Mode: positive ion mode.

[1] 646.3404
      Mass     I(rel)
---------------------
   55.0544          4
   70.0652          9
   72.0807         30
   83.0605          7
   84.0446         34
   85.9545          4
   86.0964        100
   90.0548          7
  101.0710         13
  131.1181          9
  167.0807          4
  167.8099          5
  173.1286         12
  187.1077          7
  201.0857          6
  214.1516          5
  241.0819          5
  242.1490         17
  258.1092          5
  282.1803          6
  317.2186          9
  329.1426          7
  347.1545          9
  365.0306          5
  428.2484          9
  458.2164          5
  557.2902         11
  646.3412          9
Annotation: Ion C27H48N7O11+, likely [M+H]+ of C27H47N7O11; structure open. This scan alone may not settle the call. tR 214 s.
Peaks: 70.0652: C4H8N+; 72.0807: C4H10N+; 83.0605: C4H7N2+; 84.0446: C4H6NO+; 86.0964: C5H12N+; 90.0548: C3H8NO2+; 101.0710: C4H9N2O+; 131.1181: C6H15N2O+; 167.0807: C8H11N2O2+; 173.1286: C8H17N2O2+; 187.1077: C8H15N2O3+; 241.0819: C10H13N2O5+; 242.1490: C11H20N3O3+; 282.1803: C14H24N3O3+; 317.2186: C14H29N4O4+; 428.2484: C18H38NO10+; 646.3412: C27H48N7O11+ precursor

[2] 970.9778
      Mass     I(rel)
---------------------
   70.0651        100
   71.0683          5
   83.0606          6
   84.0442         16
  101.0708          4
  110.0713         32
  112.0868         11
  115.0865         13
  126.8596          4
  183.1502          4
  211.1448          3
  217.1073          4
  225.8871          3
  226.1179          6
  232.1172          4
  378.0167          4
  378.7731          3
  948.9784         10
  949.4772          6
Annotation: Low-mass fragments fit 115.0865 C5H11N2O+, 112.0868 C5H10N3+, 110.0713 C5H8N3+, 84.0442 C4H6NO+, 83.0606 C4H7N2+, 70.0651 C4H8N+. Often a marker: 110.0713 (histidine immonium), 84.0442 (glutamate or glutamine fragment), 70.0651 (proline immonium); isomers are possible. tR 224 s.

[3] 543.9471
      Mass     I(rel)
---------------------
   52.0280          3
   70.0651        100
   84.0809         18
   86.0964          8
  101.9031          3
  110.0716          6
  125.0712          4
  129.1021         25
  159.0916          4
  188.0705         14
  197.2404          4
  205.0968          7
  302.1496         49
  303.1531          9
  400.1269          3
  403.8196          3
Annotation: Low-mass fragments fit 129.1021 C6H13N2O+, 110.0716 C5H8N3+, 86.0964 C5H12N+, 84.0809 C5H10N+, 70.0651 C4H8N+. Often a marker: 84.0809 (lysine or pipecolate immonium), 70.0651 (proline immonium); isomers are possible. tR 227 s.

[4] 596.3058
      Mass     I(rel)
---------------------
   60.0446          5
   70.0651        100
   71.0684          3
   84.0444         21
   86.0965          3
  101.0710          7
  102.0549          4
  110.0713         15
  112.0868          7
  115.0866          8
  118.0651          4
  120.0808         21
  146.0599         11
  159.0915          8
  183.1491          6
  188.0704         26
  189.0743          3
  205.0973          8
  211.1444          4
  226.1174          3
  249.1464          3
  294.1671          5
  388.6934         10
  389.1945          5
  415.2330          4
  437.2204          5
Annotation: Low-mass fragments fit 159.0915 C10H11N2+, 120.0808 C8H10N+, 115.0866 C5H11N2O+, 112.0868 C5H10N3+, 110.0713 C5H8N3+, 101.0710 C4H9N2O+, 84.0444 C4H6NO+, 70.0651 C4H8N+. Often a marker: 120.0808 (phenylalanine immonium), 110.0713 (histidine immonium), 84.0444 (glutamate or glutamine fragment); isomers are possible. tR 227 s.

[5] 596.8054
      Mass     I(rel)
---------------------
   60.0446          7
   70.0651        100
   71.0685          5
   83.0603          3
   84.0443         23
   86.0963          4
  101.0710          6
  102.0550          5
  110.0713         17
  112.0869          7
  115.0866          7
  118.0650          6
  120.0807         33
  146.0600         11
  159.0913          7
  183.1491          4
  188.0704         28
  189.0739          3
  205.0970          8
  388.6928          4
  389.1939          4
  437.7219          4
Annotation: Low-mass fragments fit 159.0913 C10H11N2+, 120.0807 C8H10N+, 118.0650 C8H8N+, 115.0866 C5H11N2O+, 112.0869 C5H10N3+, 110.0713 C5H8N3+, 102.0550 C4H8NO2+, 101.0710 C4H9N2O+, 84.0443 C4H6NO+, 70.0651 C4H8N+, 60.0446 C2H6NO+. Often a marker: 120.0807 (phenylalanine immonium), 110.0713 (histidine immonium), 84.0443 (glutamate or glutamine fragment); isomers are possible. tR 227 s.

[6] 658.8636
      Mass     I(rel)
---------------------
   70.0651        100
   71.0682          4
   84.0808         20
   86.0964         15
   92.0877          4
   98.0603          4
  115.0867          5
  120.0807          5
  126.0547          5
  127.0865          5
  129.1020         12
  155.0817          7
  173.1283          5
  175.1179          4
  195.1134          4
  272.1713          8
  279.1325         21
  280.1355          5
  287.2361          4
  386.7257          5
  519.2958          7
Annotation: Low-mass fragments fit 155.0817 C7H11N2O2+, 129.1020 C6H13N2O+, 127.0865 C6H11N2O+, 126.0547 C6H8NO2+, 86.0964 C5H12N+, 84.0808 C5H10N+, 70.0651 C4H8N+. Often a marker: 84.0808 (lysine or pipecolate immonium), 70.0651 (proline immonium); isomers are possible. tR 237 s.

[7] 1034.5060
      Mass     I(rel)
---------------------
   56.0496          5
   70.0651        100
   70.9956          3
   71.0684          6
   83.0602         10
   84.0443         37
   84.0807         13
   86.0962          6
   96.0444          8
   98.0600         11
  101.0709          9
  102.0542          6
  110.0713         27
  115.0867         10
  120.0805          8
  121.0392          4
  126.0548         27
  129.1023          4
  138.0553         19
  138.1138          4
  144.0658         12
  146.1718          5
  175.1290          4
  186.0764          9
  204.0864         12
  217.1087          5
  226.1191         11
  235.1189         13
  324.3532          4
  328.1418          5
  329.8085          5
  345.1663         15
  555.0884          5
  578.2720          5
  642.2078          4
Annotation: Ion formula probably C48H68N13O13+. tR 240 s.
Peaks: 56.0496: C3H6N+; 70.0651: C4H8N+; 83.0602: C4H7N2+; 84.0443: C4H6NO+; 84.0807: C5H10N+; 86.0962: C5H12N+; 96.0444: C5H6NO+; 98.0600: C5H8NO+; 101.0709: C4H9N2O+; 102.0542: C4H8NO2+; 110.0713: C5H8N3+; 115.0867: C5H11N2O+; 120.0805: C8H10N+; 121.0392: C6H5N2O+; 126.0548: C6H8NO2+; 129.1023: C6H13N2O+; 138.0553: C7H8NO2+; 144.0658: C6H10NO3+; 204.0864: C8H14NO5+; 217.1087: C11H13N4O+; 226.1191: C10H16N3O3+; 235.1189: C11H15N4O2+; 642.2078: C34H32N3O10+

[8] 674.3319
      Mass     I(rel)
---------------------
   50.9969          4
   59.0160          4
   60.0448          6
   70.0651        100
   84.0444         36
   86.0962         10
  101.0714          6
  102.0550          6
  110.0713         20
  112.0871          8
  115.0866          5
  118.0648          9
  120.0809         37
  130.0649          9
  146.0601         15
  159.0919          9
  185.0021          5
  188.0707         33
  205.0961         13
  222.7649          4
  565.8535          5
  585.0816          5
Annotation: Low-mass fragments fit 159.0919 C10H11N2+, 130.0649 C9H8N+, 120.0809 C8H10N+, 118.0648 C8H8N+, 112.0871 C5H10N3+, 110.0713 C5H8N3+, 102.0550 C4H8NO2+, 101.0714 C4H9N2O+, 86.0962 C5H12N+, 84.0444 C4H6NO+, 70.0651 C4H8N+, 60.0448 C2H6NO+. Often a marker: 120.0809 (phenylalanine immonium), 110.0713 (histidine immonium), 84.0444 (glutamate or glutamine fragment); isomers are possible. tR 243 s.

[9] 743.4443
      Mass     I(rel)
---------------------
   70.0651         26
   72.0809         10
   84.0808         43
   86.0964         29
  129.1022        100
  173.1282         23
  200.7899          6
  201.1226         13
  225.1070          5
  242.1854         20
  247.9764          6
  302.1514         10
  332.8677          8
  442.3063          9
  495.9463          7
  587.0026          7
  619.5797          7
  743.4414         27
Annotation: Low-mass fragments fit 173.1282 C8H17N2O2+, 129.1022 C6H13N2O+, 86.0964 C5H12N+, 84.0808 C5H10N+, 72.0809 C4H10N+, 70.0651 C4H8N+. Often a marker: 86.0964 (leucine or isoleucine immonium), 84.0808 (lysine or pipecolate immonium), 70.0651 (proline immonium); isomers are possible. tR 256 s.

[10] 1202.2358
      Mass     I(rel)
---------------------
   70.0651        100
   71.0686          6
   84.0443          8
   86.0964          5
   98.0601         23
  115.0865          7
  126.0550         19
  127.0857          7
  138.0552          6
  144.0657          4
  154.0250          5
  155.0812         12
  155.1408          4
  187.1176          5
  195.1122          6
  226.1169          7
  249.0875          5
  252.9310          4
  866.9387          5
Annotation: Low-mass fragments fit 155.0812 C7H11N2O2+, 138.0552 C7H8NO2+, 126.0550 C6H8NO2+, 115.0865 C5H11N2O+, 98.0601 C5H8NO+, 86.0964 C5H12N+, 84.0443 C4H6NO+, 70.0651 C4H8N+. Often a marker: 70.0651 (proline immonium); isomers are possible. tR 262 s.

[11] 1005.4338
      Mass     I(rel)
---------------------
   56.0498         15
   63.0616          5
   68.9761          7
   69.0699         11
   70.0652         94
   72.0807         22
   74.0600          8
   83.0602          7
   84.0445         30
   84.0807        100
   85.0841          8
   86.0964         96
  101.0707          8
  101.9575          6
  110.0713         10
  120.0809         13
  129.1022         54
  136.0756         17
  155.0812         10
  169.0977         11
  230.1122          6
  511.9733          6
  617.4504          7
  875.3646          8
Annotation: Low-mass fragments fit 169.0977 C8H13N2O2+, 155.0812 C7H11N2O2+, 136.0756 C8H10NO+, 129.1022 C6H13N2O+, 120.0809 C8H10N+, 110.0713 C5H8N3+, 101.0707 C4H9N2O+, 86.0964 C5H12N+, 84.0807 C5H10N+, 84.0445 C4H6NO+, 83.0602 C4H7N2+, 74.0600 C3H8NO+, 72.0807 C4H10N+, 70.0652 C4H8N+, 69.0699 C5H9+, 56.0498 C3H6N+. Often a marker: 136.0756 (tyrosine immonium), 86.0964 (leucine or isoleucine immonium), 84.0807 (lysine or pipecolate immonium); isomers are possible. tR 263 s.

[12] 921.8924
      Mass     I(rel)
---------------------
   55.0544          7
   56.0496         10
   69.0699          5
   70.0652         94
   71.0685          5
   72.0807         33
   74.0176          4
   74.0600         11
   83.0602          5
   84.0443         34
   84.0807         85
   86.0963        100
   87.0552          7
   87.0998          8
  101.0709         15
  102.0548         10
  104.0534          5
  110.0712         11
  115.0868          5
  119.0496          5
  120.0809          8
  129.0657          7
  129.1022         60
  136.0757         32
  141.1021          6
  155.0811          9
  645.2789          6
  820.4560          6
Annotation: Low-mass fragments fit 155.0811 C7H11N2O2+, 141.1021 C7H13N2O+, 136.0757 C8H10NO+, 129.1022 C6H13N2O+, 129.0657 C5H9N2O2+, 120.0809 C8H10N+, 110.0712 C5H8N3+, 102.0548 C4H8NO2+, 101.0709 C4H9N2O+, 87.0552 C3H7N2O+, 86.0963 C5H12N+, 84.0807 C5H10N+, 84.0443 C4H6NO+, 83.0602 C4H7N2+, 74.0600 C3H8NO+, 72.0807 C4H10N+, 70.0652 C4H8N+, 69.0699 C5H9+, 56.0496 C3H6N+, 55.0544 C4H7+. Often a marker: 136.0757 (tyrosine immonium), 86.0963 (leucine or isoleucine immonium), 84.0807 (lysine or pipecolate immonium); isomers are possible. tR 263 s.

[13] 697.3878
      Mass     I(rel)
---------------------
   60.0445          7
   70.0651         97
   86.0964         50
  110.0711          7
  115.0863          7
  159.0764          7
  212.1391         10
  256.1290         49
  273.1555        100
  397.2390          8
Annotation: Low-mass fragments fit 159.0764 C6H11N2O3+, 115.0863 C5H11N2O+, 110.0711 C5H8N3+, 86.0964 C5H12N+, 70.0651 C4H8N+, 60.0445 C2H6NO+. Often a marker: 86.0964 (leucine or isoleucine immonium), 70.0651 (proline immonium); isomers are possible. tR 265 s.

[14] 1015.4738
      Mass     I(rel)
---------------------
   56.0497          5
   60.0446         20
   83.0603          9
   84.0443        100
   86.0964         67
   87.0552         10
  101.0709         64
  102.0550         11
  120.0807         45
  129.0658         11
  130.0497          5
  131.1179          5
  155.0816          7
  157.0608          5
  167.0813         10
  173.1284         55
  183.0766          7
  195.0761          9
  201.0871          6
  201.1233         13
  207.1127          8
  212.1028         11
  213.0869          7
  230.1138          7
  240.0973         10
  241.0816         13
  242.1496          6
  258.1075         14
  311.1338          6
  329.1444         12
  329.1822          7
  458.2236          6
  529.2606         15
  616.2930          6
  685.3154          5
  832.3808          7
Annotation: Low-mass fragments fit 173.1284 C8H17N2O2+, 167.0813 C8H11N2O2+, 155.0816 C7H11N2O2+, 130.0497 C5H8NO3+, 129.0658 C5H9N2O2+, 120.0807 C8H10N+, 102.0550 C4H8NO2+, 101.0709 C4H9N2O+, 87.0552 C3H7N2O+, 86.0964 C5H12N+, 84.0443 C4H6NO+, 83.0603 C4H7N2+, 60.0446 C2H6NO+, 56.0497 C3H6N+. Often a marker: 120.0807 (phenylalanine immonium), 86.0964 (leucine or isoleucine immonium), 84.0443 (glutamate or glutamine fragment); isomers are possible. tR 269 s.

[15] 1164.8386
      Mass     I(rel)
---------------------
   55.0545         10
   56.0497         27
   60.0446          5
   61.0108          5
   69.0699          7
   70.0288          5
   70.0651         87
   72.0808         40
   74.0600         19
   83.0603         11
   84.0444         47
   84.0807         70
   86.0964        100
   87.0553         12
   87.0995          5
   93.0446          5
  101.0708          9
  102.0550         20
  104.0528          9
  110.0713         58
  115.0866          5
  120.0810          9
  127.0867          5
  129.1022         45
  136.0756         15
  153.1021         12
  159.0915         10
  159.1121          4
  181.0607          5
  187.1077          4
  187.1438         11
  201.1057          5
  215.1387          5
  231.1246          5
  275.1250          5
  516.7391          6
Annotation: Low-mass fragments fit 159.0915 C10H11N2+, 153.1021 C8H13N2O+, 136.0756 C8H10NO+, 129.1022 C6H13N2O+, 127.0867 C6H11N2O+, 120.0810 C8H10N+, 115.0866 C5H11N2O+, 110.0713 C5H8N3+, 102.0550 C4H8NO2+, 101.0708 C4H9N2O+, 87.0553 C3H7N2O+, 86.0964 C5H12N+, 84.0807 C5H10N+, 84.0444 C4H6NO+, 83.0603 C4H7N2+, 74.0600 C3H8NO+, 72.0808 C4H10N+, 70.0651 C4H8N+, 70.0288 C3H4NO+, 69.0699 C5H9+, 60.0446 C2H6NO+, 56.0497 C3H6N+, 55.0545 C4H7+. Often a marker: 110.0713 (histidine immonium), 86.0964 (leucine or isoleucine immonium), 84.0807 (lysine or pipecolate immonium); isomers are possible. tR 274 s.

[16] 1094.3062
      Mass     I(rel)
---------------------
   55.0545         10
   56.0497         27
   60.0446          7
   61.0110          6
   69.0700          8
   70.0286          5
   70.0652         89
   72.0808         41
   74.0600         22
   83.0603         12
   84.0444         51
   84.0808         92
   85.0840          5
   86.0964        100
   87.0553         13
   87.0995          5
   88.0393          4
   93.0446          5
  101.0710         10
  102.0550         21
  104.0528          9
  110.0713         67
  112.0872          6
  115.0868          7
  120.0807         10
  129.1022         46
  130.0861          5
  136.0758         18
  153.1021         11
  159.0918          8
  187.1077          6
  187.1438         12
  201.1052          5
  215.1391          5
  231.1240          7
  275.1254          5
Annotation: Low-mass fragments fit 159.0918 C10H11N2+, 153.1021 C8H13N2O+, 136.0758 C8H10NO+, 129.1022 C6H13N2O+, 120.0807 C8H10N+, 115.0868 C5H11N2O+, 112.0872 C5H10N3+, 110.0713 C5H8N3+, 102.0550 C4H8NO2+, 101.0710 C4H9N2O+, 87.0553 C3H7N2O+, 86.0964 C5H12N+, 84.0808 C5H10N+, 84.0444 C4H6NO+, 83.0603 C4H7N2+, 74.0600 C3H8NO+, 72.0808 C4H10N+, 70.0652 C4H8N+, 70.0286 C3H4NO+, 69.0700 C5H9+, 60.0446 C2H6NO+, 56.0497 C3H6N+, 55.0545 C4H7+. Often a marker: 136.0758 (tyrosine immonium), 110.0713 (histidine immonium), 86.0964 (leucine or isoleucine immonium); isomers are possible. tR 274 s.

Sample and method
Organism: Homo sapiens
MS platform: Q Exactive
Clinical group: cystic fibrosis
Treatment: after Trikafta
Data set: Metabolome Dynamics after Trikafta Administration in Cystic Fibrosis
